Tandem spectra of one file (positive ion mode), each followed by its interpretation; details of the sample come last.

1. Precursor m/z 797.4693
MAJOR (above 50% of base peak): 797.4681 [C42H69O14+ (precursor)] 423.3589 [C30H47O+] 441.3702 [C30H49O2+] 141.0185 [C6H5O4+] 599.4001 [C29H59O12+]
MODERATE (10-50%): 442.3789 [C30H50O2+•] 163.0576 635.4197 424.3589 203.1775 [C15H23+] 159.0241 163.1439 221.1893 [C15H25O+] 177.0353 405.3488 [C30H45+] 159.1184 345.2219 145.0470
What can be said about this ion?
Ion C42H69O14+, likely [M+H]+ of C42H68O14; structure open. tR 4.9 min.
Possible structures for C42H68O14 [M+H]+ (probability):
- 44% Soyasaponin III, CC1(C)CC(O)C2(C)CCC3(C)C(=CCC4C5(C)CCC(OC6OC(C(=O)O)C(O)C(O)C6OC6OC(CO)C(O)C(O)C6O)C(C)(CO)C5CCC43C)C2C1
- 23% CC1(C)CC2C3=CCC4C5(C)CCC(OC6OC(C(=O)O)C(O)C(O)C6OC6OC(CO)C(O)C(O)C6O)C(C)(CO)C5CCC4(C)C3(C)CCC2(C)CC1O
- 33% other

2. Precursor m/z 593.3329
MAJOR (above 50% of base peak): 303.1703 180.1012 [C10H14NO2+]
MODERATE (10-50%): 593.3330 [C33H45N4O6+ (precursor)] 304.1741 468.2486
MINOR (below 10%): 343.1657 [C24H23O2+] 344.1687 305.1835 [C17H25N2O3+] 181.1047 511.1753 470.2665 [C31H36NO3+] 124.0744 [C7H10NO+] 413.2110 164.0708 469.2527 591.3632
Which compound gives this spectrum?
Tentatively Urobilinogen, CCC1=C(C)C(Cc2[nH]c(Cc3[nH]c(CC4NC(=O)C(C)=C4CC)c(C)c3CCC(=O)O)c(CCC(=O)O)c2C)NC1=O (C33H44N4O6, [M+H]+). Class: Tetrapyrroles and derivatives. tR 4.9 min.
Possible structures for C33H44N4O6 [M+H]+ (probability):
- 64% Urobilinogen, CCC1=C(C)C(Cc2[nH]c(Cc3[nH]c(CC4NC(=O)C(C)=C4CC)c(C)c3CCC(=O)O)c(CCC(=O)O)c2C)NC1=O
- 6% CCC1=C(C)C(Cc2[nH]c(Cc3[nH]c(CC4NC(=O)C(CC)=C4C)c(C)c3CCC(=O)O)c(CCC(=O)O)c2C)NC1=O
- 30% other

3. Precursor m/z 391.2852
MAJOR (above 50% of base peak): 355.2607 [C24H35O2+] 373.2734 [C24H37O3+]
MODERATE (10-50%): 391.2841 [C24H39O4+ (precursor)] 356.2983 374.2762 309.2569 [C23H33+] 337.2518 [C24H33O+] 389.2669 201.1658 357.3003 356.2647 327.2646 [C23H35O+] 133.1001 [C10H13+] 353.2452 199.1482 [C15H19+] 339.2703 372.2929 95.0846 [C7H11+]
Which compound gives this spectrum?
Likely 12-Ketolithocholic acid, CC(CCC(=O)O)C1CCC2C3CCC4CC(O)CCC4(C)C3CC(=O)C12C or a close isomer (C24H38O4, [M+H]+). Class: Steroids and steroid derivatives. tR 5.0 min.
Possible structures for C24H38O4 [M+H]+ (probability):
- 23% 12-Ketolithocholic acid, CC(CCC(=O)O)C1CCC2C3CCC4CC(O)CCC4(C)C3CC(=O)C12C
- 13% 7alpha-hydroxy-3-oxo-5beta-cholan-24-oate, CC(CCC(=O)O)C1CCC2C3C(O)CC4CC(=O)CCC4(C)C3CCC12C
- 7% 3beta-Hydroxy-11-oxo-5beta-cholan-24-oic Acid, CC(CCC(=O)O)C1CCC2C3CCC4CC(O)CCC4(C)C3C(=O)CC12C
- 5% CC(CCC(=O)O)C1CCC2C3CC(=O)C4CC(O)CCC4(C)C3CCC12C
- 5% 7beta-Hydroxy-12-oxo-5beta-cholan-24-oic Acid, CC(CCC(=O)O)C1CCC2C3C(O)CC4CCCCC4(C)C3CC(=O)C12C
- 47% other

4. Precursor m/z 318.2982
MAJOR (above 50% of base peak): 318.2997 [C18H40NO3+ (precursor)]
MODERATE (10-50%): 256.2625 [C16H34NO+]
MINOR (below 10%): 123.1136 300.2914 257.2696 146.0657 128.0688 255.1154 315.6743 86.0963 [C5H12N+] 175.1496 89.0567 300.2299 88.0759 [C4H10NO+] 85.0638 [C5H9O+] 138.0914 281.1471 162.0887
What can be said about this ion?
Ion formula probably C18H40NO3+. tR 5.0 min.

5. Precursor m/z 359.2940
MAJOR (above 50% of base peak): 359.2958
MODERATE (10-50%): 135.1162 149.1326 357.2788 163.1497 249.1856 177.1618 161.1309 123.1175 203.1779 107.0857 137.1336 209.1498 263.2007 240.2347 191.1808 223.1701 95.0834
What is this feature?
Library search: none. Candidate ion formulas, none certain: C24H39O2+, score 0.62. Assuming C24H39O2+: main product ions: 263.2007 C17H27O2+, 203.1779 C15H23+, 177.1618 C13H21+, 161.1309 C12H17+, 149.1326 C11H17+, 135.1162 C10H15+, 107.0857 C8H11+. tR 4.9 min.

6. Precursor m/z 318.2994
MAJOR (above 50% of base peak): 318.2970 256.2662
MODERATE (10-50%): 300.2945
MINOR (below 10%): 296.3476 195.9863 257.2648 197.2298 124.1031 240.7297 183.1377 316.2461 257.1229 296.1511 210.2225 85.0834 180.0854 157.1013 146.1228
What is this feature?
Ion formula probably C18H40NO3+. tR 5.0 min.

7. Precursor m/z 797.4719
MAJOR (above 50% of base peak): 441.3707 [C30H49O2+] 423.3620 [C30H47O+]
MODERATE (10-50%): 442.3770 797.4636 [C42H69O14+ (precursor)] 149.1290 617.3995 [C36H57O8+] 424.3623 141.0180 [C6H5O4+] 229.1948 [C17H25+] 153.1298 405.3440 599.3893 [C36H55O7+] 794.4755 203.1803 205.1645 635.4260 [C40H59O6+] 175.1413 163.0551
Annotation?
Ion formula probably C42H69O14+. tR 4.9 min.

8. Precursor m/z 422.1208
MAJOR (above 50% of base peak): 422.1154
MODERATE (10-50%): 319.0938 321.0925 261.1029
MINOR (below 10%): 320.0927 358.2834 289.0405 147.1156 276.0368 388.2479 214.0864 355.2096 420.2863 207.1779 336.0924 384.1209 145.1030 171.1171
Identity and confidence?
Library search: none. No formula scored well. By mass alone: 147.1156 C11H15+. tR 4.9 min.

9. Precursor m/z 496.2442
MAJOR (above 50% of base peak): 496.2436 [C27H34N3O6+ (precursor)]
MODERATE (10-50%): 434.2066 [C25H28N3O4+] 374.1489 [C24H22O4+•] 436.1845 [C24H26N3O5+] 254.0800 [C15H12NO3+] 392.1579 [C22H22N3O4+] 269.0900 [C15H13N2O3+] 375.1508
MINOR (below 10%): 437.1921 [C26H29O6+] 435.2097 255.0807 454.1930 [C24H28N3O6+] 393.1602 298.1048 [C17H16NO4+] 360.1346 [C23H20O4+•] 225.1001 [C14H13N2O+] 253.0949 [C15H13N2O2+] 391.1483 [C24H23O5+]
What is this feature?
Ion C27H34N3O6+, likely [M+H]+ of C27H33N3O6; structure open. tR 5.0 min.

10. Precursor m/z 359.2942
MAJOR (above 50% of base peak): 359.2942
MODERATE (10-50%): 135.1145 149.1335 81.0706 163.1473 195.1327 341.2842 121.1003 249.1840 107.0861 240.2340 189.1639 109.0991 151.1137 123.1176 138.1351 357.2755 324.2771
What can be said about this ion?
Ion formula C24H39O2+; adduct and structure open. tR 4.9 min.

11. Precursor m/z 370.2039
MAJOR (above 50% of base peak): 370.2045 [C19H32NO4S+ (precursor)]
MODERATE (10-50%): 310.1814 [C17H28NO2S+] 132.0110 [C4H6NO2S+] 324.1987 [C18H30NO2S+]
MINOR (below 10%): 264.1771 [C16H26NS+] 189.1619 [C14H21+] 122.0253 [C3H8NO2S+] 116.0708 [C5H10NO2+] 311.1850 355.2642 133.0988 206.1897 [C14H24N+] 192.0342 81.0689 [C6H9+] 134.0246 105.0679 [C8H9+] 325.2021 88.0396 [C3H6NO2+]
What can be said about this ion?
Ion formula probably C19H32NO4S+. tR 4.8 min.

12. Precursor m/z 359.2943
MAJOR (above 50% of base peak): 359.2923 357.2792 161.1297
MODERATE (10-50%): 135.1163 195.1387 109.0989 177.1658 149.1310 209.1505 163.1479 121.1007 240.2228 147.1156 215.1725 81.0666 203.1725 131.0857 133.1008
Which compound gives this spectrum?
Ion formula C24H39O2+; adduct and structure open. tR 4.8 min.

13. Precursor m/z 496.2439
MAJOR (above 50% of base peak): 496.2430 [C27H34N3O6+ (precursor)]
MODERATE (10-50%): 436.1856 [C24H26N3O5+] 434.2065 [C25H28N3O4+] 254.0824 [C18H10N2+•] 392.1586 [C22H22N3O4+] 374.1491 [C24H22O4+•] 494.2263 432.1919 [C25H26N3O4+] 269.0910 [C15H13N2O3+] 435.2036 [C26H29NO5+•] 390.1415 [C24H22O5+•] 437.1876
MINOR (below 10%): 298.1071 [C17H16NO4+] 372.1320 255.0869 393.1631 375.1520 391.1505 [C24H23O5+]
Best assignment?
Ion C27H34N3O6+, likely [M+H]+ of C27H33N3O6; structure open. tR 5.0 min.

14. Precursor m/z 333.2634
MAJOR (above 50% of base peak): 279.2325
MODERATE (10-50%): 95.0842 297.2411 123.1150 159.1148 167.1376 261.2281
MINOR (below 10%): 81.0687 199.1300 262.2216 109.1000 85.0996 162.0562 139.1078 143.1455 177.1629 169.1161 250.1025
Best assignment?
Ion C18H37O5+, likely [M+H]+ of C18H36O5; structure open. tR 4.9 min.

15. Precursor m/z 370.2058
MAJOR (above 50% of base peak): 370.2043 [C19H32NO4S+ (precursor)]
MODERATE (10-50%): 310.1837 [C17H28NO2S+] 324.1982 [C18H30NO2S+]
MINOR (below 10%): 132.0103 [C4H6NO2S+] 189.1639 [C14H21+] 122.0259 [C3H8NO2S+] 264.1772 [C16H26NS+] 325.2007 249.1828 [C16H25O2+] 192.0292 311.1863 133.0860 81.0695 [C6H9+] 355.2624 119.0828 79.0533 [C6H7+] 221.1369 105.0683 [C8H9+]
Best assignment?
Ion formula probably C19H32NO4S+. tR 4.8 min.

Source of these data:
Sample origin: Homo sapiens
Instrument: maXis impact HD
Material: stool (fecal swab)
Extract: 90% ethanol-water
Method: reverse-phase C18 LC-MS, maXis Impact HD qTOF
Study: American Gut Phase 1 - Metabolomics
